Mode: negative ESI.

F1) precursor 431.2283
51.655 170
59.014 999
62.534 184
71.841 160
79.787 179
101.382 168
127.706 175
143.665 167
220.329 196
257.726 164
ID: Ion formula C21H35O9-; adduct and structure open. This scan alone may not settle the call. Much of the strong signal is not assigned to this ion. The spectrum may be mixed. It comes off at 2.6 min. Energy setting: 30.

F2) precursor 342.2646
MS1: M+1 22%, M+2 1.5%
54.416 31
59.014 999 C2H3O2-
60.017 85
68.825 31
70.562 38
73.030 35
127.567 35
211.486 33
ID: Ion formula C19H36NO4-; adduct and structure open. It comes off at 2.6 min. Energy setting: 30.

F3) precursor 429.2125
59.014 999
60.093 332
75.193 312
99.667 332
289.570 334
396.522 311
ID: Ion formula C21H33O9-; adduct and structure open. This scan alone may not settle the call. Much of the strong signal is not assigned to this ion. The spectrum may be mixed. It comes off at 2.6 min. Energy setting: 30.

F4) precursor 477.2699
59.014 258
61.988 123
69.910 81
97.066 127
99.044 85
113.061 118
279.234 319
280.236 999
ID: Ion formula probably C23H41O10-. This ion alone may not settle the call. Much of the strong signal is not assigned to this ion. The spectrum may be mixed. It comes off at 2.6 min. Energy setting: 30.

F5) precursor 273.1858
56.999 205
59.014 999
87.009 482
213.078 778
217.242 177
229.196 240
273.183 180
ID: Formula: undetermined. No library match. The spectrum may be mixed. It comes off at 2.6 min. Energy setting: 30.

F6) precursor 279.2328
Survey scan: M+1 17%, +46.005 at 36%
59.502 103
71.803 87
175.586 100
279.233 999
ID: Ion formula probably C18H31O2-. This scan alone may not settle the call. It comes off at 2.6 min. Energy setting: 30.

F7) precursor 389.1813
56.408 89
57.421 100
59.014 999 C2H3O2-
72.421 87
80.795 108
85.961 109
86.659 97
88.428 114
99.045 115 C5H7O2-
116.768 93
ID: Ion formula C18H29O9-; adduct and structure open. The spectrum may be mixed. It comes off at 2.6 min. Energy setting: 30.

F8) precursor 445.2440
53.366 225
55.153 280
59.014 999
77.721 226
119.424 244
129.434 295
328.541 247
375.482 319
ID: Ion formula probably C22H37O9-. This scan alone may not settle the call. Much of the strong signal is not assigned to this ion. The spectrum may be mixed. It comes off at 2.6 min. Energy setting: 30.

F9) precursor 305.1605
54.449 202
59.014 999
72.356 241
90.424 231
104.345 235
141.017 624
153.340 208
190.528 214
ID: Ion formula probably C14H25O7-. This scan alone may not settle the call. Much of the strong signal is not assigned to this ion. The spectrum may be mixed. It comes off at 2.6 min. Energy setting: 30.

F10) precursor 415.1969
52.793 194
59.014 999 C2H3O2-
90.184 183
143.071 210 C7H11O3-
162.652 165
210.822 187
220.672 220
ID: Ion formula probably C20H31O9-. The spectrum may be mixed. It comes off at 2.6 min. Energy setting: 30.

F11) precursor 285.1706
59.014 999 C2H3O2-
71.880 333
87.009 556 C3H3O3- (loss of C12H22O2)
197.892 336
216.248 343
267.197 374
ID: Ion formula probably C15H25O5-. This scan alone may not settle the call. The spectrum may be mixed. It comes off at 2.6 min. Energy setting: 30.

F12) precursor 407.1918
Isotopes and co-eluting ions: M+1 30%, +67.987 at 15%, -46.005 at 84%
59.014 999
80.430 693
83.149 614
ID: Ion formula C18H31O10-; adduct and structure open. This scan alone may not settle the call. Much of the strong signal is not assigned to this ion. It comes off at 2.6 min. Energy setting: 30.

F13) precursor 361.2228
59.014 999 C2H3O2-
73.030 250 C3H5O2-
78.738 261
177.790 252
ID: Ion formula C18H33O7-; adduct and structure open. The spectrum may be mixed. It comes off at 2.6 min. Energy setting: 30.

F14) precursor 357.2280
59.014 999 C2H3O2-
87.009 579 C3H3O3-
113.061 651 C6H9O2-
198.121 557
ID: Ion formula probably C19H33O6-. The spectrum may be mixed. It comes off at 2.6 min. Energy setting: 30.

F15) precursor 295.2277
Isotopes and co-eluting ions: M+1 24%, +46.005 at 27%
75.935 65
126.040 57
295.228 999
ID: Ion formula probably C18H31O3-. This scan alone may not settle the call. It comes off at 2.6 min. Energy setting: 30.

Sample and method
Mass spectrometer: Thermo Orbitrap ID-X Tribrid
Sample: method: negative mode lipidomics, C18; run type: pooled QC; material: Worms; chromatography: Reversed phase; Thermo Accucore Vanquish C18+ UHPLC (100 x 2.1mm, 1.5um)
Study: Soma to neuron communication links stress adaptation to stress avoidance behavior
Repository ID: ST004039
